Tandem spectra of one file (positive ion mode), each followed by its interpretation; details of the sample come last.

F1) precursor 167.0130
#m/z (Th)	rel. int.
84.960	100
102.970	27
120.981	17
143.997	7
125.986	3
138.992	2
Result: Likely inorganic or metal-containing ion. tR 0.7 min.

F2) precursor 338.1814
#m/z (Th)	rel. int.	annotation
160.097	100	C7H14NO3+ (loss of C7H14O5)
174.113	49	C8H16NO3+ (loss of C6H12O5)
320.173	43
130.087	40	C6H12NO2+
306.154	35	C13H24NO7+ (loss of CH4O)
88.076	34	C4H10NO+
87.044	26	C4H7O2+
98.060	25	C5H8NO+
144.102	23	C7H14NO2+ (loss of C7H14O6)
142.087	22	C7H12NO2+ (loss of C7H16O6)
112.076	20	C6H10NO+
84.045	19	C4H6NO+
85.029	17	C4H5O2+
132.102	16	C6H14NO2+
321.111	16
86.060	14	C4H8NO+
288.145	14	C13H22NO6+ (loss of CH6O2)
320.120	14
99.044	14	C5H7O2+
118.087	13	C5H12NO2+
111.044	13	C6H7O2+
83.049	12	C5H7O+
100.076	11	C5H10NO+
110.060	11	C6H8NO+
114.092	11	C6H12NO+
320.080	10
129.055	10	C6H9O3+
128.071	10	C6H10NO2+
Result: Ion C14H28NO8+, likely [M+H]+ of C14H27NO8; structure open. tR 1.0 min.

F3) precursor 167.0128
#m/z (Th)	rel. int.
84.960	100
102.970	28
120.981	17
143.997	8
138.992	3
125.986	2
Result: Likely inorganic or metal-containing ion. tR 1.2 min.

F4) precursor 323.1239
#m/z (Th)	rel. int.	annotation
292.139	100
130.086	82	C6H12NO2+ (loss of C9H7NO4)
146.082	36	C6H12NO3+ (loss of C9H7NO3)
306.103	34
306.145	29
84.045	25	C4H6NO+
87.044	21	C4H7O2+
307.131	20
98.060	20	C5H8NO+
274.130	19
307.094	18
116.071	16	C5H10NO2+
85.029	15	C4H5O2+
278.108	14
179.071	14	C10H11O3+ (loss of C5H8N2O3)
280.164	13
288.088	13	C15H14NO5+ (loss of H2O + NH3)
279.133	12	C14H19N2O4+ (loss of CO2)
306.062	12
164.071	12	C9H10NO2+ (loss of C6H9NO4)
137.060	12	C8H9O2+ (loss of C7H10N2O4)
111.044	12	C6H7O2+
88.076	12	C4H10NO+
232.097	11	C13H14NO3+ (loss of C2H5NO3)
178.086	11	C10H12NO2+ (loss of C5H7NO4)
279.099	11
131.070	10	C6H11O3+ (loss of C9H8N2O3)
224.093	10	C11H14NO4+ (loss of C4H5NO2)
Result: The ion is C15H19N2O6+. A better scan would help confirm this. tR 1.2 min.

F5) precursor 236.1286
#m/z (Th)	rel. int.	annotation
236.128	100	precursor
218.119	6
126.056	4	C6H8NO2+ (loss of C7H10O)
201.076	3
190.086	3	C11H12NO2+ (loss of C2H6O)
176.107	2	C11H14NO+ (loss of C2H4O2)
204.086	2
118.050	2	C4H8NO3+ (loss of C9H10)
218.081	2
98.060	2	C5H8NO+ (loss of C8H10O2)
158.081	2	C7H12NO3+ (loss of C6H6)
138.055	2	C7H8NO2+ (loss of C6H10O)
168.065	2	C8H10NO3+ (loss of C5H8)
212.963	2
192.102	2	C11H14NO2+ (loss of C2H4O)
218.101	2
111.044	2	C6H7O2+ (loss of C7H11NO)
95.049	2	C6H7O+ (loss of C7H11NO2)
146.096	2	C10H12N+ (loss of C3H6O3)
190.123	2	C12H16NO+ (loss of CH2O2)
176.092	2
144.065	1	C6H10NO3+ (loss of C7H8)
140.070	1	C7H10NO2+ (loss of C6H8O)
84.044	1	C4H6NO+ (loss of C9H12O2)
116.071	1	C5H10NO2+ (loss of C8H8O)
177.055	1	C10H9O3+ (loss of C3H9N)
178.087	1	C10H12NO2+ (loss of C3H6O)
83.049	1	C5H7O+ (loss of C8H11NO2)
Result: The ion is C13H18NO3+. tR 1.0 min.

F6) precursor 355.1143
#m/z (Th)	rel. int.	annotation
355.114	100	precursor
337.103	80	C15H17N2O7+ (loss of H2O)
319.092	22	C15H15N2O6+ (loss of 2 H2O)
291.098	16	C14H15N2O5+ (loss of CH2O2 + H2O)
309.109	16	C14H17N2O6+ (loss of CH2O2)
275.103	15	C14H15N2O4+ (loss of CH4O4)
293.113	10	C14H17N2O5+ (loss of CH2O3)
247.108	8	C13H15N2O3+ (loss of C2H4O5)
338.090	7
337.140	6
229.097	6	C13H13N2O2+ (loss of C2H6O6)
273.086	6
263.103	5	C13H15N2O4+ (loss of C2H4O4)
265.119	4	C13H17N2O4+ (loss of C2H2O4)
319.127	4
291.132	4
110.060	3	C6H8NO+
327.022	3
257.093	3	C14H13N2O3+ (loss of CH6O5)
311.124	3
295.094	3
154.050	3
292.084	3
122.071	3
310.090	3
319.163	3
320.081	3
255.076	3
Result: Ion C15H19N2O8+, likely [M+H]+ of C15H18N2O8; structure open. tR 1.0 min.
Chance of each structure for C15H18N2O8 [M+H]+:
  O=C(O)CCCC(NC=CC1=CC(C(=O)O)=NC(C(=O)O)C1)C(=O)O (in silico): 8%
  Nc1c(CC(=O)O)c(N)c(CC(=O)O)c(CC(=O)O)c1CCC(=O)O: 4%
  Nc1c(CCC(=O)O)c(CC(=O)O)c(N)c(CC(=O)O)c1CC(=O)O: 3%
  something else: 85%

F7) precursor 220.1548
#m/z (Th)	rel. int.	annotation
220.155	100	precursor
88.076	38	C4H10NO+ (loss of C6H12O3)
132.102	33	C6H14NO2+ (loss of C4H8O2)
126.092	31	C7H12NO+ (loss of C3H10O3)
128.071	25
170.081	24
202.107	23
102.091	22	C5H12NO+ (loss of C5H10O3)
100.076	20	C5H10NO+ (loss of C5H12O3)
188.128	19	C9H18NO3+ (loss of CH4O)
99.044	19	C5H7O2+ (loss of C5H15NO2)
146.118	19	C7H16NO2+ (loss of C3H6O2)
110.060	18	C6H8NO+ (loss of C4H14O3)
142.086	17	C7H12NO2+ (loss of C3H10O2)
160.097	16	C7H14NO3+ (loss of C3H8O)
111.044	16	C6H7O2+ (loss of C4H15NO2)
83.049	13	C5H7O+ (loss of C5H15NO3)
85.029	13	C4H5O2+ (loss of C6H17NO2)
114.091	13	C6H12NO+ (loss of C4H10O3)
160.061	11
184.097	11
117.055	10	C5H9O3+ (loss of C5H13NO)
176.082	10
152.071	10
188.092	9
116.071	8	C5H10NO2+ (loss of C5H12O2)
202.144	8	C10H20NO3+ (loss of H2O)
142.050	8
Result: Ion C10H22NO4+, likely [M+H]+ of C10H21NO4; structure open. tR 0.9 min.

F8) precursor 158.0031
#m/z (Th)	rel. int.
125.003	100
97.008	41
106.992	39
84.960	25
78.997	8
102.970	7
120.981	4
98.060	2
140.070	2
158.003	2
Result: Reads as calcium adduct ion (CaC6H4N3+). tR 0.7 min.

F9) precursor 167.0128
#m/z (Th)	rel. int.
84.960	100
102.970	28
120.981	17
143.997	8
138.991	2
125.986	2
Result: Likely inorganic or metal-containing ion. tR 0.5 min.

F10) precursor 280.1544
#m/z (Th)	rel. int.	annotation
280.155	100	precursor
220.060	4
262.109	3
262.146	2
194.118	2	C11H16NO2+ (loss of C4H6O2)
220.133	1	C13H18NO2+ (loss of C2H4O2)
244.097	1
216.103	1	C13H14NO2+ (loss of C2H8O2)
219.058	1
248.113	1
263.103	1
252.087	1
234.113	1	C13H16NO3+ (loss of C2H6O)
234.148	1	C14H20NO2+ (loss of CH2O2)
262.073	1
111.044	1	C6H7O2+ (loss of C9H15NO2)
190.087	1	C11H12NO2+ (loss of C4H10O2)
216.138	1	C14H18NO+ (loss of CH2O2 + H2O)
220.097	1	C12H14NO3+ (loss of C3H8O)
134.097	1	C9H12N+ (loss of C6H10O4)
230.102	1
212.091	1	C10H14NO4+ (loss of C5H8)
176.107	1	C11H14NO+ (loss of C4H8O3)
218.117	1	C13H16NO2+ (loss of C2H6O2)
110.060	1	C6H8NO+ (loss of C9H14O3)
202.087	1	C12H12NO2+ (loss of C3H10O2)
148.076	1	C9H10NO+ (loss of C6H12O3)
202.051	1
Result: Best ion formula, uncertain: C15H22NO4+. tR 1.3 min.

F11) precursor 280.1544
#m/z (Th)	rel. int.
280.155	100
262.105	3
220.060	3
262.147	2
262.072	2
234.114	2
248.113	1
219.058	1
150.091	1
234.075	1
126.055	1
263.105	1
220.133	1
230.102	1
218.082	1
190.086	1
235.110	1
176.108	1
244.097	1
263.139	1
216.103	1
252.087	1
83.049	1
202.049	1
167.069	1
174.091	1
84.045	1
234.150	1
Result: Best ion formula, uncertain: C15H22NO4+. tR 1.1 min.

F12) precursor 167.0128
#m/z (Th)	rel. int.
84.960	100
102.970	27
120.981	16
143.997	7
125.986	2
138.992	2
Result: Likely inorganic or metal-containing ion. tR 0.6 min.

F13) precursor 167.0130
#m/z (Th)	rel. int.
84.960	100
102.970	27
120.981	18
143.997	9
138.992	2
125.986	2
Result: Likely inorganic or metal-containing ion. tR 0.8 min.

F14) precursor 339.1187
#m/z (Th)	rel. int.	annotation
339.119	100	precursor
321.108	46	C15H17N2O6+ (loss of H2O)
321.146	18
293.114	18	C14H17N2O5+ (loss of CH2O2)
322.093	16	C15H16NO7+ (loss of NH3)
277.119	11	C14H17N2O4+ (loss of CH2O3)
275.102	11	C14H15N2O4+ (loss of CH2O2 + H2O)
303.097	9	C15H15N2O5+ (loss of 2 H2O)
276.088	8	C14H14NO5+ (loss of CH5NO2)
321.070	7
295.128	6	C14H19N2O5+ (loss of CO2)
159.080	6	C11H11O+ (loss of C4H8N2O6)
232.097	6	C13H14NO3+ (loss of C2H5NO4)
322.140	6
83.049	6	C5H7O+
154.050	5	C7H8NO3+ (loss of C8H11NO4)
85.028	5	C4H5O2+
176.071	5	C10H10NO2+ (loss of C5H9NO5)
160.097	5	C7H14NO3+ (loss of C8H5NO4)
163.075	5	C10H11O2+ (loss of C5H8N2O5)
257.091	5	C14H13N2O3+ (loss of CH6O4)
304.082	5	C15H14NO6+ (loss of H2O + NH3)
293.076	5
260.091	5	C14H14NO4+ (loss of CH5NO3)
259.109	5
161.100	5
122.072	4
279.097	4	C13H15N2O5+ (loss of C2H4O2)
Result: Ion C15H19N2O7+, likely [M+H]+ of C15H18N2O7; structure open. tR 1.3 min.

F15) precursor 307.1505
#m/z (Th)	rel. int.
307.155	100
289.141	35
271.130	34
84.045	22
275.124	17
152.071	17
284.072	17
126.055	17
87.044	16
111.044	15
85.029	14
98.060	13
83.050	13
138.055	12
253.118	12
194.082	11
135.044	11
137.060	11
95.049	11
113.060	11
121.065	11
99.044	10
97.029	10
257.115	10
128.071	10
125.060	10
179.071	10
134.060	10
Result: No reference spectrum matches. Ranked ion formulas (unconfirmed): C13H27N2O2S2+, score 0.10. Losses from the precursor: CH4O to 275.124, 2 H2O to 271.130, 3 H2O to 253.118. Low-mass fragments fit 137.060 C8H9O2+, 128.071 C6H10NO2+, 126.055 C6H8NO2+, 125.060 C7H9O2+, 121.065 C8H9O+, 113.060 C6H9O2+, 111.044 C6H7O2+, 99.044 C5H7O2+, 98.060 C5H8NO+, 97.029 C5H5O2+, 95.049 C6H7O+, 87.044 C4H7O2+, 85.029 C4H5O2+, 84.045 C4H6NO+, 83.050 C5H7O+. Possible markers: 84.045 (glutamate or glutamine fragment). tR 0.9 min.

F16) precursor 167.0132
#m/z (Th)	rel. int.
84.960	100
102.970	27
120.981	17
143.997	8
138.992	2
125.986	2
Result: Likely inorganic or metal-containing ion. tR 0.9 min.

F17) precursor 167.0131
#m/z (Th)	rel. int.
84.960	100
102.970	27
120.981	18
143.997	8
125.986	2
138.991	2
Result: Likely inorganic or metal-containing ion. tR 1.0 min.

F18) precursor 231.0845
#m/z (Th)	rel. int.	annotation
231.084	100	precursor
199.058	11	C7H12NaO5+ (loss of CH4O)
213.036	1
214.122	1
111.044	1	C6H7O2+ (loss of C2H9NaO4)
97.076	1
83.049	1	C5H7O+ (loss of C3H9NaO5)
110.060	1
112.076	1
213.054	1
128.071	1
126.055	1
213.125	1
125.023	1	C6H5O3+ (loss of C2H11NaO3)
97.065	1	C6H9O+ (loss of C2H7NaO5)
95.049	1	C6H7O+ (loss of C2H9NaO5)
84.045	1
Result: Best ion formula, uncertain: C8H16NaO6+. tR 0.7 min.

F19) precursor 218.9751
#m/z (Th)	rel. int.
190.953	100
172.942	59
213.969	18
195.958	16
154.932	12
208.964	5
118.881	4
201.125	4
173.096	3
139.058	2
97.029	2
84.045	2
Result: Likely inorganic or metal-containing ion. tR 0.8 min.

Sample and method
Source given for the study: environmental samples
MS platform: Q Exactive
Study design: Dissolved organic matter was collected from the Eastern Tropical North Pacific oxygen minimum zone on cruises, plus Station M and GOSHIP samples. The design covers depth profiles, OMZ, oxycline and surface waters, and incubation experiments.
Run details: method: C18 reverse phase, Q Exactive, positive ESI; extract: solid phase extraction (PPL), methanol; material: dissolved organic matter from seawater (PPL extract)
Dataset: Lab ETNP 2017 and 2018
Keywords: DOM, marine metabolomes
Accession: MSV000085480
